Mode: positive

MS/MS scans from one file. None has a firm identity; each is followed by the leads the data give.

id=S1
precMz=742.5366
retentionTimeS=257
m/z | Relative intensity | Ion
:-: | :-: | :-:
601.516 | 999 | C39H69O4+
$$$$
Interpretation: Ion formula probably C41H77NO8P+. Class: Glycerophospholipids.

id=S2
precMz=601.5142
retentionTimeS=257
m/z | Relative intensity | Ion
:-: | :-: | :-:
57.068 | 21 | C4H9+
67.055 | 39 | C5H7+
69.071 | 21 | C5H9+
79.055 | 11 | C6H7+
81.070 | 88 | C6H9+
83.081 | 5 | 
83.085 | 17 | C6H11+
85.103 | 26 | C6H13+
91.055 | 8 | C7H7+
93.068 | 13 | C7H9+
95.088 | 104 | 
97.102 | 24 | C7H13+
99.083 | 5 | 
105.070 | 5 | C8H9+
107.083 | 13 | 
109.095 | 5 | 
109.099 | 27 | C8H13+
111.113 | 11 | 
121.100 | 36 | C9H13+
123.120 | 46 | 
135.117 | 47 | C10H15+
137.130 | 13 | 
147.118 | 13 | C11H15+
149.136 | 13 | 
151.147 | 8 | C11H19+
161.130 | 11 | 
163.146 | 8 | C12H19+
177.163 | 8 | C13H21+
249.255 | 11 | C18H33+
261.219 | 15 | C18H29O+
263.236 | 13 | C18H31O+
265.251 | 27 | C18H33O+
267.270 | 52 | C18H35O+
599.512 | 15 | 
599.628 | 13 | 
601.512 | 999 | C39H69O4+ precursor
$$$$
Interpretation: Ion formula C39H69O4+; adduct and structure open. Class: Glycerolipids.

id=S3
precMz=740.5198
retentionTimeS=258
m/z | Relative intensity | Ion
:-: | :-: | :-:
599.498 | 999 | C37H68NaO4+
$$$$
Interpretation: Likely the lipid PE 34:1 (C39H76NO8P, [M+Na]+). Another ion of the same compound would help confirm this.

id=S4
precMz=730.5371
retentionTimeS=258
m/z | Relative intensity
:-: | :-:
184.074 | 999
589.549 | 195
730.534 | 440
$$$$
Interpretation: C40H77NO8P+; most likely C40H76NO8P as [M+H]+. No structure assigned.

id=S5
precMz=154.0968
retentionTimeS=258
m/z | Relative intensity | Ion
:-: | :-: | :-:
43.016 | 37 | 
68.047 | 87 | 
83.059 | 36 | 
95.059 | 999 | C5H7N2+ (C2H5NO lost)
112.085 | 60 | C5H10N3+ (C2H2O lost)
$$$$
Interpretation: [M+H]+ of C7H11N3O; best candidate, uncertain: N-Acetylhistamine, CC(=O)NCCc1c[nH]cn1.
Possible structures for C7H11N3O [M+H]+ (probability): 59% N-Acetylhistamine, CC(=O)NCCc1c[nH]cn1; 41% something else

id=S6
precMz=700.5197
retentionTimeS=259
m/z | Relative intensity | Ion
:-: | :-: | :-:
559.510 | 999 | C37H67O3+
$$$$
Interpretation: Ion formula probably C39H75NO7P+.

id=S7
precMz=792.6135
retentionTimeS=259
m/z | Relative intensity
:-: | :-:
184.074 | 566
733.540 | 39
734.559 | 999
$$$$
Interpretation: Ion formula probably C43H87NO9P+. Much of the strong signal is not assigned to this ion.

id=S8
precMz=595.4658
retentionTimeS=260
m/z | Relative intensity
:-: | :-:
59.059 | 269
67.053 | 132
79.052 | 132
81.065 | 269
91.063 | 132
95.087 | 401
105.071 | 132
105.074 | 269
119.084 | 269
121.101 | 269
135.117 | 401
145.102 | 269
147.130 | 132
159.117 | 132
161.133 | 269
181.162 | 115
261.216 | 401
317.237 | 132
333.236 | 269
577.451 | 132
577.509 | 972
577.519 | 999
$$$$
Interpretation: Ion formula C37H64NaO4+; adduct and structure open. Another ion of the same compound would help confirm this.

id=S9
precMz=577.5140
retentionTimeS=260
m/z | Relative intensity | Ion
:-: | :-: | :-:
55.057 | 8 | 
57.070 | 21 | C4H9+
67.052 | 13 | 
69.069 | 14 | C5H9+
71.085 | 25 | C5H11+
81.070 | 59 | C6H9+
83.086 | 72 | C6H11+
85.099 | 24 | 
93.070 | 6 | C7H9+
95.083 | 52 | 
97.099 | 48 | 
99.116 | 8 | C7H15+
109.102 | 43 | C8H13+
111.117 | 19 | C8H15+
121.101 | 22 | C9H13+
123.113 | 19 | 
125.134 | 6 | C9H17+
135.117 | 33 | C10H15+
137.126 | 6 | 
149.129 | 8 | 
151.147 | 6 | C11H19+
153.128 | 6 | C10H17O+
165.164 | 11 | C12H21+
239.234 | 52 | C16H31O+
247.243 | 8 | C18H31+
265.251 | 82 | C18H33O+
575.693 | 8 | 
577.519 | 999 | C37H69O4+ precursor
$$$$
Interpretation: Ion formula probably C37H69O4+.

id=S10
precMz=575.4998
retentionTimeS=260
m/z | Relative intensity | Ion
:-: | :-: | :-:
55.055 | 5 | C4H7+
57.071 | 31 | C4H9+
67.054 | 39 | C5H7+
69.070 | 13 | C5H9+
71.086 | 24 | C5H11+
79.053 | 5 | C6H7+
81.068 | 65 | C6H9+
83.085 | 51 | C6H11+
85.103 | 14 | C6H13+
93.067 | 7 | 
93.072 | 20 | 
95.086 | 122 | C7H11+
97.100 | 21 | C7H13+
99.080 | 5 | C6H11O+
105.070 | 5 | C8H9+
109.099 | 101 | C8H13+
111.117 | 31 | C8H15+
121.103 | 35 | C9H13+
123.119 | 56 | 
127.147 | 7 | C9H19+
133.102 | 10 | C10H13+
135.117 | 22 | C10H15+
137.125 | 7 | 
137.133 | 37 | C10H17+
147.115 | 10 | C11H15+
149.129 | 10 | 
151.149 | 7 | C11H19+
161.133 | 13 | C12H17+
163.143 | 7 | 
167.139 | 7 | 
237.221 | 7 | C16H29O+
239.232 | 38 | 
245.225 | 13 | C18H29+
263.228 | 39 | 
265.251 | 7 | C18H33O+
575.505 | 999 | C37H67O4+ precursor
$$$$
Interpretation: C37H67O4+; most likely C37H68O5 as [M+H-H2O]+. No structure assigned.

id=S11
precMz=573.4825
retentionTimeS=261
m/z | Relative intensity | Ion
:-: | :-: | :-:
57.067 | 10 | 
67.051 | 5 | 
67.055 | 26 | C5H7+
71.084 | 64 | C5H11+
79.048 | 5 | 
79.053 | 26 | C6H7+
81.069 | 60 | C6H9+
83.086 | 93 | C6H11+
85.104 | 26 | 
91.055 | 15 | C7H7+
93.072 | 26 | 
95.085 | 137 | C7H11+
97.102 | 26 | C7H13+
99.119 | 15 | 
105.064 | 5 | 
105.071 | 5 | 
107.087 | 32 | C8H11+
109.104 | 48 | 
117.071 | 5 | 
119.083 | 15 | 
121.100 | 70 | C9H13+
123.119 | 26 | 
127.146 | 5 | 
135.117 | 41 | C10H15+
137.135 | 15 | 
139.153 | 5 | 
147.110 | 5 | 
147.120 | 21 | 
149.133 | 21 | C11H17+
151.147 | 21 | C11H19+
163.146 | 21 | C12H19+
237.212 | 10 | 
239.239 | 47 | C16H31O+
261.221 | 39 | C18H29O+
263.240 | 21 | 
573.481 | 999 | C37H65O4+ precursor
$$$$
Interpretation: Ion formula probably C37H65O4+.

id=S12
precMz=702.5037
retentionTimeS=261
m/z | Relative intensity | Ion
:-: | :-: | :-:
184.071 | 999 | C5H15NO4P+
561.498 | 442 | C33H70O4P+
702.509 | 292 | C38H73NO8P+ precursor
$$$$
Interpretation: Tentatively the lipid PC 30:2 (C38H72NO8P, [M+H]+).

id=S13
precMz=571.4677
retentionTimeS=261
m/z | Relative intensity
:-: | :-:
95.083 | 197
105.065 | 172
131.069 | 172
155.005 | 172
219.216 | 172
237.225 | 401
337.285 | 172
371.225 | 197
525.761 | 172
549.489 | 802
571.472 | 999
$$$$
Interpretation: Ion formula C35H64NaO4+; adduct and structure open. Another ion of the same compound would help confirm this. Much of the strong signal is not assigned to this ion.

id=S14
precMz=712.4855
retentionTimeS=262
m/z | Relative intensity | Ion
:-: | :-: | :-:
164.009 | 73 | C4H7NO4P+
571.467 | 999 | 
669.436 | 31 | 
712.489 | 137 | C39H71NO8P+ precursor
$$$$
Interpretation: Ion formula probably C39H71NO8P+.

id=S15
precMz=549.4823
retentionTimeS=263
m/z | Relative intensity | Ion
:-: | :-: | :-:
43.054 | 5 | 
55.056 | 5 | 
57.068 | 65 | C4H9+
67.059 | 59 | 
69.069 | 105 | C5H9+
71.086 | 61 | C5H11+
79.052 | 11 | 
81.069 | 91 | C6H9+
83.085 | 115 | C6H11+
85.096 | 21 | 
93.071 | 21 | C7H9+
95.083 | 151 | 
97.100 | 69 | C7H13+
99.115 | 16 | C7H15+
107.085 | 16 | C8H11+
109.099 | 80 | C8H13+
111.119 | 27 | 
113.137 | 16 | 
121.100 | 45 | C9H13+
123.119 | 49 | 
125.131 | 16 | C9H17+
127.152 | 5 | 
135.120 | 42 | 
137.130 | 21 | 
139.146 | 16 | 
153.125 | 11 | 
163.144 | 16 | 
211.214 | 5 | 
237.219 | 98 | C16H29O+
239.239 | 74 | C16H31O+
549.487 | 999 | C35H65O4+ precursor
$$$$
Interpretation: Ion formula C35H65O4+; adduct and structure open. Class: Glycerolipids.
